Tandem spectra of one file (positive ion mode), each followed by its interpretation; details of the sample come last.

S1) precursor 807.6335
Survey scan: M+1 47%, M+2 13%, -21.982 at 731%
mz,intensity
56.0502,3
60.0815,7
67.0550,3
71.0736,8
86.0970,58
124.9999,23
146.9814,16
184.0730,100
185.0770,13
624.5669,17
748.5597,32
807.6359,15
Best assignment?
Best ion formula, uncertain: C45H89N2NaO6P+. Confidence 0.77. Retention 12.0 min. Energy setting: 40.
Peak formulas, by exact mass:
  60.0815: C3H10N+
  86.0970: C5H12N+
  748.5597: C42H80NNaO6P+ (loss of C3H9N)
  807.6359: C45H89N2NaO6P+ precursor

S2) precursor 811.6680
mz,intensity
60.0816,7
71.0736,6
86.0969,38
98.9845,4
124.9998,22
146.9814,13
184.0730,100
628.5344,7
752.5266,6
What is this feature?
Likely the lipid SM 42:3;O2 (C47H91N2O6P, [M+H]+). Confidence 0.77. The spectrum may be mixed. Retention 12.0 min. Energy setting: 40.
Peak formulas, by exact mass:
  60.0816: C3H10N+
  86.0969: C5H12N+
  124.9998: C2H6O4P+
  184.0730: C5H15NO4P+

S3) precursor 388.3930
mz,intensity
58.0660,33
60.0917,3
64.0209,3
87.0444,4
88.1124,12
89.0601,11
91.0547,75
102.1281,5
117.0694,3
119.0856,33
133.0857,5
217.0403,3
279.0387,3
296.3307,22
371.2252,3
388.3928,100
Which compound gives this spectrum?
Likely N-Benzyldimethylstearyl ammonium, CCCCCCCCCCCCCCCCCC[N+](C)(C)Cc1ccccc1 or a close isomer (C27H50N, [M]+). Likely class: Benzene and substituted derivatives. Confidence 0.80. The spectrum may be mixed. Retention 11.7 min. Energy setting: 40.
Peak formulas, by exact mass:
  58.0660: C3H8N+
  88.1124: C5H14N+
  91.0547: C7H7+
  102.1281: C6H16N+
  119.0856: C9H11+
  296.3307: C20H42N+ (loss of C7H8)
  388.3928: C27H50N+ precursor
Chance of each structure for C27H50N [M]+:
  N-Benzyldimethylstearyl ammonium, CCCCCCCCCCCCCCCCCC[N+](C)(C)Cc1ccccc1 (0.80)
  hexadecyl-dimethyl-(1-phenylpropan-2-yl)azanium, CCCCCCCCCCCCCCCC[N+](C)(C)C(C)Cc1ccccc1 (0.12)
  other (0.08)

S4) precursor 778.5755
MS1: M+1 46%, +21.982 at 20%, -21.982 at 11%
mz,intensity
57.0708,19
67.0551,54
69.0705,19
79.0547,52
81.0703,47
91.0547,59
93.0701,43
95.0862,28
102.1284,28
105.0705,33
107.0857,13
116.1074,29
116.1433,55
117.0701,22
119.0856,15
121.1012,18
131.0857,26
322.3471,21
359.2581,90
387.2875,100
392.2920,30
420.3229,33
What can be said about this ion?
Best ion formula, uncertain: C45H81NO7P+. Confidence 0.52. Retention 12.2 min. Energy setting: 40.
Peak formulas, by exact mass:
  57.0708: C4H9+
  67.0551: C5H7+
  69.0705: C5H9+
  79.0547: C6H7+
  81.0703: C6H9+
  91.0547: C7H7+
  93.0701: C7H9+
  95.0862: C7H11+
  102.1284: C6H16N+
  105.0705: C8H9+
  107.0857: C8H11+
  116.1074: C6H14NO+
  116.1433: C7H18N+
  117.0701: C9H9+
  119.0856: C9H11+
  121.1012: C9H13+
  131.0857: C10H11+
  322.3471: C22H44N+
  359.2581: C23H35O3+
  392.2920: C20H43NO4P+
  420.3229: C22H47NO4P+

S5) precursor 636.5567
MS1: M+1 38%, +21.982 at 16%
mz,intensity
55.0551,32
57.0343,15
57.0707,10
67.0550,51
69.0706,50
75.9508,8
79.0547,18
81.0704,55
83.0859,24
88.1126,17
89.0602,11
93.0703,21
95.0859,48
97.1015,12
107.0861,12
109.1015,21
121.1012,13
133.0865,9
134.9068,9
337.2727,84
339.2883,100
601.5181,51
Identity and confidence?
Ion formula C39H74NO5+; adduct and structure open. Confidence 1.00. Retention 12.2 min. Energy setting: 40.
Peak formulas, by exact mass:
  55.0551: C4H7+
  57.0343: C3H5O+
  57.0707: C4H9+
  67.0550: C5H7+
  69.0706: C5H9+
  79.0547: C6H7+
  81.0704: C6H9+
  83.0859: C6H11+
  93.0703: C7H9+
  95.0859: C7H11+
  97.1015: C7H13+
  107.0861: C8H11+
  109.1015: C8H13+
  121.1012: C9H13+
  601.5181: C39H69O4+ (loss of H2O + NH3)

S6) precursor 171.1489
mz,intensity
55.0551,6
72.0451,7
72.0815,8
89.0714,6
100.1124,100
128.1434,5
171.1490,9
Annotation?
Likely formula C9H18N2O ([M+H]+, ion C9H19N2O+). Confidence 0.87. The spectrum may be mixed. Retention 11.9 min. Energy setting: 40.
Peak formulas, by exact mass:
  55.0551: C4H7+
  72.0451: C3H6NO+ (loss of C6H13N)
  72.0815: C4H10N+ (loss of C5H9NO)
  89.0714: C3H9N2O+ (loss of C6H10)
  100.1124: C6H14N+ (loss of C3H5NO)
  128.1434: C8H18N+ (loss of HNCO)
  171.1490: C9H19N2O+ precursor
Chance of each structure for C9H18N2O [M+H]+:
  2-amino-N-cyclohexylpropanamide, CC(N)C(=O)NC1CCCCC1 (0.21)
  other (0.79)

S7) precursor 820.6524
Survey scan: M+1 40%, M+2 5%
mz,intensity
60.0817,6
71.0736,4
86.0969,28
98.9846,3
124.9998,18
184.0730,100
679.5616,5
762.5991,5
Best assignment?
By mass alone: 86.0969 C5H12N+, 60.0817 C3H10N+. Retention 11.7 min. Energy setting: 40.

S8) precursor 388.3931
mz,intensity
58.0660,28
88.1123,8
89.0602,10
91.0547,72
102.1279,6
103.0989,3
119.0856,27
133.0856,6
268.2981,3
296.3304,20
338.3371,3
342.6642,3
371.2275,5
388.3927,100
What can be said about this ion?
Likely N-Benzyldimethylstearyl ammonium, CCCCCCCCCCCCCCCCCC[N+](C)(C)Cc1ccccc1 or a close isomer (C27H50N, [M]+). Likely class: Benzene and substituted derivatives. Confidence 0.80. The spectrum may be mixed. Retention 11.9 min. Energy setting: 40.
Peak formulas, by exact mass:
  58.0660: C3H8N+
  88.1123: C5H14N+
  91.0547: C7H7+
  102.1279: C6H16N+
  119.0856: C9H11+
  296.3304: C20H42N+ (loss of C7H8)
  388.3927: C27H50N+ precursor
Chance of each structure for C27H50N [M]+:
  N-Benzyldimethylstearyl ammonium, CCCCCCCCCCCCCCCCCC[N+](C)(C)Cc1ccccc1 (0.80)
  hexadecyl-dimethyl-(1-phenylpropan-2-yl)azanium, CCCCCCCCCCCCCCCC[N+](C)(C)C(C)Cc1ccccc1 (0.12)
  other (0.08)

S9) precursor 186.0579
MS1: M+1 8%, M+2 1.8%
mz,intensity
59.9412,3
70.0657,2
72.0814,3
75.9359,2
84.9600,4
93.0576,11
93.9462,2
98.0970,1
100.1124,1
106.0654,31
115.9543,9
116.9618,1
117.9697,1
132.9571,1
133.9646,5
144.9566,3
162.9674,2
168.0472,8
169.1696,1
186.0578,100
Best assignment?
Best ion formula, uncertain: C8H12NO2S+. The call may need more than this one scan. Confidence 0.61. Retention 12.0 min. Energy setting: 40.
Peak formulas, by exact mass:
  70.0657: C4H8N+
  72.0814: C4H10N+
  93.0576: C6H7N+•
  106.0654: C7H8N+ (loss of CH4O2S)
  186.0578: C8H12NO2S+ precursor

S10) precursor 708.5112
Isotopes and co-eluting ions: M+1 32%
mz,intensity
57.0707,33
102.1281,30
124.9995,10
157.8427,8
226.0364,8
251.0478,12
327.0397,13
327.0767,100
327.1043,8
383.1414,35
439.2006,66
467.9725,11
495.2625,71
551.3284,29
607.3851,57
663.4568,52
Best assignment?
Losses from the precursor: C2H7N to 663.4568. By mass alone: 102.1281 C6H16N+, 57.0707 C4H9+. Candidate ion formulas, none certain: C37H76NO7P2+ (84% of fragment height). Retention 11.9 min. Energy setting: 40.

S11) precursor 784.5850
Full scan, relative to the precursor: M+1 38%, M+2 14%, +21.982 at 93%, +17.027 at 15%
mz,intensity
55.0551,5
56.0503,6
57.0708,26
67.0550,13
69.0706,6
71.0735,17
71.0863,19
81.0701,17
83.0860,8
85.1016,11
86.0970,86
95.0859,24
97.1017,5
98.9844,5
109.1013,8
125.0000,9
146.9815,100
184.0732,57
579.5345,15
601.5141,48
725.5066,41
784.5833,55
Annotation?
Ion formula C42H84NNaO8P+; adduct and structure open. Confidence 0.95. Retention 11.7 min. Energy setting: 40.
Peak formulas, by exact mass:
  55.0551: C4H7+
  56.0503: C3H6N+
  57.0708: C4H9+
  67.0550: C5H7+
  69.0706: C5H9+
  71.0863: C5H11+
  81.0701: C6H9+
  83.0860: C6H11+
  85.1016: C6H13+
  86.0970: C5H12N+
  95.0859: C7H11+
  97.1017: C7H13+
  109.1013: C8H13+
  146.9815: C2H5NaO4P+
  784.5833: C42H84NNaO8P+ precursor

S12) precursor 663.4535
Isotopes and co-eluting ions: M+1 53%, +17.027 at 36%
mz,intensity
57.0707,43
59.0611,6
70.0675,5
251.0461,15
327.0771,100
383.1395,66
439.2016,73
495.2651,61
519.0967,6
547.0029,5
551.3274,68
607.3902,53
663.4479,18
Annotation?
By mass alone: 59.0611 C2H7N2+, 57.0707 C4H9+. Retention 11.9 min. Energy setting: 40.

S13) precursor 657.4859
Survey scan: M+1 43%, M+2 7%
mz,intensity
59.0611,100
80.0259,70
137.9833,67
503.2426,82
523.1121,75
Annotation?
Ion formula C39H70KO5+; adduct and structure open. Another ion of the same compound would help confirm this. Much of the strong signal is not assigned to this ion. Retention 12.3 min. Energy setting: 40.

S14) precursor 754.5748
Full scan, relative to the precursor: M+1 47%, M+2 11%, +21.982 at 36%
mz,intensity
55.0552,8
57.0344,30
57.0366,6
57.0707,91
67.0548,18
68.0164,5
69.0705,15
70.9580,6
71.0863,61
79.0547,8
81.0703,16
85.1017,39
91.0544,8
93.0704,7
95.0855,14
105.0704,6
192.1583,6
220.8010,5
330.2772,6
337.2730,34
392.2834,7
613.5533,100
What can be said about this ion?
Best ion formula, uncertain: C43H81NO7P+. Likely class: Glycerophospholipids. Confidence 0.86. Retention 11.9 min. Energy setting: 40.
Peak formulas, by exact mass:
  55.0552: C4H7+
  57.0344: C3H5O+
  57.0707: C4H9+
  67.0548: C5H7+
  69.0705: C5H9+
  71.0863: C5H11+
  79.0547: C6H7+
  81.0703: C6H9+
  85.1017: C6H13+
  91.0544: C7H7+
  93.0704: C7H9+
  95.0855: C7H11+
  105.0704: C8H9+
  337.2730: C21H37O3+

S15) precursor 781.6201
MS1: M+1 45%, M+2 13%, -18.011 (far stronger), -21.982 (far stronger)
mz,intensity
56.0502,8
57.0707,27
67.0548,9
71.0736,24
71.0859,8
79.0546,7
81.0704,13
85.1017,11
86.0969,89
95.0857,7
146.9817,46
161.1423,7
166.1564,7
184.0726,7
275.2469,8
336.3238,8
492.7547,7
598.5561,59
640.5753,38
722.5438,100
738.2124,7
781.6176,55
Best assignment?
A weak lead: SM 38:1;O2, C43H87N2O6P, [M+Na]+. Confidence 0.57. Retention 11.6 min. Energy setting: 40.
Peak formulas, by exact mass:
  56.0502: C3H6N+
  57.0707: C4H9+
  67.0548: C5H7+
  71.0859: C5H11+
  79.0546: C6H7+
  81.0704: C6H9+
  85.1017: C6H13+
  86.0969: C5H12N+
  95.0857: C7H11+
  146.9817: C2H5NaO4P+
  166.1564: C9H21NNa+
  275.2469: C16H32N2Na+
  336.3238: C20H43NNaO+
  640.5753: C37H80NNaO3P+
  722.5438: C40H78NNaO6P+ (loss of C3H9N)
  781.6176: C43H87N2NaO6P+ precursor

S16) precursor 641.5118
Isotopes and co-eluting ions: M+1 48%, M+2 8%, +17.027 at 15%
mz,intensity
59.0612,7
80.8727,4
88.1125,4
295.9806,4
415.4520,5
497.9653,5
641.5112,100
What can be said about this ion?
Ion formula C39H70NaO5+; adduct and structure open. Another ion of the same compound would help confirm this. Retention 12.2 min. Energy setting: 40.

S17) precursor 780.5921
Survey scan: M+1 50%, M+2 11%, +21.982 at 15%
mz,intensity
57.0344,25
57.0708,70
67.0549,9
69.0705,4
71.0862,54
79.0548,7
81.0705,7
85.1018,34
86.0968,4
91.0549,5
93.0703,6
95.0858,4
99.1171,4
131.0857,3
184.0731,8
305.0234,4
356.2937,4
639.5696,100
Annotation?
Best ion formula, uncertain: C45H83NO7P+. Confidence 0.84. Retention 12.0 min. Energy setting: 40.
Peak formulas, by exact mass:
  57.0344: C3H5O+
  57.0708: C4H9+
  67.0549: C5H7+
  69.0705: C5H9+
  71.0862: C5H11+
  79.0548: C6H7+
  81.0705: C6H9+
  85.1018: C6H13+
  91.0549: C7H7+
  93.0703: C7H9+
  95.0858: C7H11+
  99.1171: C7H15+
  184.0731: C5H15NO4P+
  639.5696: C43H75O3+

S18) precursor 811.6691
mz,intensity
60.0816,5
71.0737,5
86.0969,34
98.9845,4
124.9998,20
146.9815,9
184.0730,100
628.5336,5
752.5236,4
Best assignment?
Likely the lipid SM 42:3;O2 (C47H91N2O6P, [M+H]+). Confidence 0.77. The spectrum may be mixed. Retention 12.3 min. Energy setting: 40.
Peak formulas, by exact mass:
  60.0816: C3H10N+
  86.0969: C5H12N+
  98.9845: H4O4P+
  124.9998: C2H6O4P+
  184.0730: C5H15NO4P+

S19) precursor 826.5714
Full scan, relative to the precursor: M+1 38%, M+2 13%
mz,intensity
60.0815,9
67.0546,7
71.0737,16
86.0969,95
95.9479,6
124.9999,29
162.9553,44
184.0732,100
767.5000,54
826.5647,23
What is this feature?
Likely the lipid PC 36:1 (C44H86NO8P, [M+K]+). Another ion of the same compound would help confirm this. Confidence 0.88. Retention 11.6 min. Energy setting: 40.
Peak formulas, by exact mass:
  60.0815: C3H10N+
  67.0546: C5H7+
  86.0969: C5H12N+
  162.9553: C2H5KO4P+
  767.5000: C41H77KO8P+ (loss of C3H9N)

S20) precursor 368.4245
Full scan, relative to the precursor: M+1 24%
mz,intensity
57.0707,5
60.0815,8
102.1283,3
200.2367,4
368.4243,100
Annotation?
Best ion formula, uncertain: C25H54N+. Likely class: Organonitrogen compounds. Confidence 0.88. Retention 12.2 min. Energy setting: 40.
Peak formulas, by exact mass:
  57.0707: C4H9+
  60.0815: C3H10N+
  102.1283: C6H16N+
  368.4243: C25H54N+ precursor
Chance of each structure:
  docosyl(trimethyl)azanium, CCCCCCCCCCCCCCCCCCCCCC[N+](C)(C)C as [M]+ (0.25)
  methyltrioctylammonium, CCCCCCCC[N+](C)(CCCCCCCC)CCCCCCCC as [M]+ (0.05)
  2-methyl-N,N-dipropyloctadecan-1-amine, CCCCCCCCCCCCCCCCC(C)CN(CCC)CCC as [M+H]+ (0.04)
  other (0.66)

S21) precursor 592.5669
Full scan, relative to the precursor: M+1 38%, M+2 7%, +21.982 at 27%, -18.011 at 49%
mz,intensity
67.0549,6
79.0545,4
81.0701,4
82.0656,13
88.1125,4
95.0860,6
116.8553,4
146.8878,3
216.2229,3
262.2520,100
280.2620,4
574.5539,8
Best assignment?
Best ion formula, uncertain: C38H74NO3+. Another ion of the same compound would help confirm this. Retention 12.3 min. Energy setting: 40.

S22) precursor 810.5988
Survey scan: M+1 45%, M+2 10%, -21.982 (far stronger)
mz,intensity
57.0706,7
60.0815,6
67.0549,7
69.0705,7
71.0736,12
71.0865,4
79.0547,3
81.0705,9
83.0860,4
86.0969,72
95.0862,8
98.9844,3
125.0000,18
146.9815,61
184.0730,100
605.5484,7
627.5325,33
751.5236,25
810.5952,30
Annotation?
Likely formula C46H84NO8P ([M+H]+, ion C46H85NO8P+). Likely class: Glycerophospholipids. This scan alone may not settle the call. Confidence 0.88. Retention 12.3 min. Energy setting: 40.
Peak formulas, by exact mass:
  57.0706: C4H9+
  60.0815: C3H10N+
  67.0549: C5H7+
  69.0705: C5H9+
  81.0705: C6H9+
  83.0860: C6H11+
  86.0969: C5H12N+
  95.0862: C7H11+
  125.0000: C2H6O4P+
  184.0730: C5H15NO4P+
  810.5952: C46H85NO8P+ precursor

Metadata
Species: Mus musculus
Instrument: Thermo Q Exactive Plus Orbitrap
Method: positive ion mode, reversed phase C18
Genotype: Fgf21 floxed control (wild type)
Treatment: sham surgery (control)
Time: 2 weeks post-surgery
Material: heart
Sample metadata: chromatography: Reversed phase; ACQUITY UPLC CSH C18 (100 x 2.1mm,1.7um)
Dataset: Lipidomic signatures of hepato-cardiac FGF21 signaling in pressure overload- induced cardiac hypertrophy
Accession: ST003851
